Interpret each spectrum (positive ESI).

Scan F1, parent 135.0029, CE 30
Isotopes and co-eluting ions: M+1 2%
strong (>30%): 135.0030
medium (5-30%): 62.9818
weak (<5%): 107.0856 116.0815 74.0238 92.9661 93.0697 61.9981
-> No annotation. RT 356 s.

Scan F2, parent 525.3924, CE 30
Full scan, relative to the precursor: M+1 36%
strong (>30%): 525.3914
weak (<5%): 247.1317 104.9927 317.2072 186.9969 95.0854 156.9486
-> Ion formula probably C32H54NaO4+. This ion alone may not settle the call. RT 356 s.

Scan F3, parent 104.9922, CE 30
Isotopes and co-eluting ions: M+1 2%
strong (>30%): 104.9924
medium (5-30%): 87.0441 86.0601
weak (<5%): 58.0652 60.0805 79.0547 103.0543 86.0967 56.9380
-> Unknown. RT 357 s.

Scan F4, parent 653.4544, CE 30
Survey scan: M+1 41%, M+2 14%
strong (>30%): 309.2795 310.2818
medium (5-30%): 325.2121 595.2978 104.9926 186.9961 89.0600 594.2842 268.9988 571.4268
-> Composition C39H66KO5+; not identified further. This ion alone may not settle the call. RT 357 s.

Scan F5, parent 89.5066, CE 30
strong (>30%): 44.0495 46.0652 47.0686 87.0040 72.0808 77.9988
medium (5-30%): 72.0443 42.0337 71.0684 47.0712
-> Unknown. The spectrum may be mixed. RT 357 s.

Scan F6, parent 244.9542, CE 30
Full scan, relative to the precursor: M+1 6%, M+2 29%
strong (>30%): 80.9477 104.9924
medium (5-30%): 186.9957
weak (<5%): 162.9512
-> Reads as inorganic or metal-containing ion. RT 357 s.

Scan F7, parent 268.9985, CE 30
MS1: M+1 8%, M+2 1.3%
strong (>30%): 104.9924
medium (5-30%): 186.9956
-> Probably not a sample metabolite as such: salt cluster ion, C6H9O6Na4+. RT 357 s.

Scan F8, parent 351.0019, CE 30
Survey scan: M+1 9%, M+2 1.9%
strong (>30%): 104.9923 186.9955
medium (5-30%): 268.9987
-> Probably not a sample metabolite as such: salt cluster ion, C8H12O8Na5+. RT 358 s.

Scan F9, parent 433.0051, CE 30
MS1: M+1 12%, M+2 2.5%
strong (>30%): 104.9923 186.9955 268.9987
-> Probably not a sample metabolite as such: salt cluster ion, C10H15O10Na6+. RT 358 s.

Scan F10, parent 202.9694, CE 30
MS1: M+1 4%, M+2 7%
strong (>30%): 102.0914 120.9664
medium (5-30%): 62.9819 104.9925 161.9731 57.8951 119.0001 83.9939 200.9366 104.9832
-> Probably not a sample metabolite as such: salt cluster ion, C2H6O6PNa2+. A better scan would help confirm this. RT 358 s.

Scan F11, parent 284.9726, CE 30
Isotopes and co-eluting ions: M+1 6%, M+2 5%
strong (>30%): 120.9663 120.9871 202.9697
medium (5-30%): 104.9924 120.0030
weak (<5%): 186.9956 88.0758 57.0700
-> Reads as inorganic or metal-containing ion. RT 358 s.

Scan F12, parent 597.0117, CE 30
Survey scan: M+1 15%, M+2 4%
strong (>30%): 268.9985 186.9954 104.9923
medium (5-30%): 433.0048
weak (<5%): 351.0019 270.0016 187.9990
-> Probably not a sample metabolite as such: salt cluster ion, C14H21O14Na8+. RT 358 s.

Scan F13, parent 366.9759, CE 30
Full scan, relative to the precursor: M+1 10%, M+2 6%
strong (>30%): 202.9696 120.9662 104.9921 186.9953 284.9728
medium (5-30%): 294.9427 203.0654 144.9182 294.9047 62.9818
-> Probably not a sample metabolite as such: salt cluster ion, C6H12O10PNa4+. RT 358 s.

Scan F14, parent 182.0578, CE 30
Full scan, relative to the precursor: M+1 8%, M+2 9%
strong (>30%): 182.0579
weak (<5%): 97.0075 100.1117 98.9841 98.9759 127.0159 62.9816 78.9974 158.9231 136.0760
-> Composition C7H13KNO2+; not identified further. This ion alone may not settle the call. RT 359 s.

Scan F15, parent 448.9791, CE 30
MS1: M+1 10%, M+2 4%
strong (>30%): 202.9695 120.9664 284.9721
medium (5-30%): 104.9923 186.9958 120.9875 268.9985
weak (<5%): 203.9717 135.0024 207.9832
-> Reads as inorganic or metal-containing ion. RT 359 s.

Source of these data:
Sample origin: Medicago sativa (alfalfa silage)
Instrument: Thermo Orbitrap Exploris 120
Study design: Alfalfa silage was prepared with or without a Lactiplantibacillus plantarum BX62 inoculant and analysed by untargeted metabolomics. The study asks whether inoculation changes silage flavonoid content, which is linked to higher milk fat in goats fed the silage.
This injection: method: positive mode; material: alfalfa silage; treatment: no inoculation (water spray control); sample source: CK Silage; factor: No inoculation
Study: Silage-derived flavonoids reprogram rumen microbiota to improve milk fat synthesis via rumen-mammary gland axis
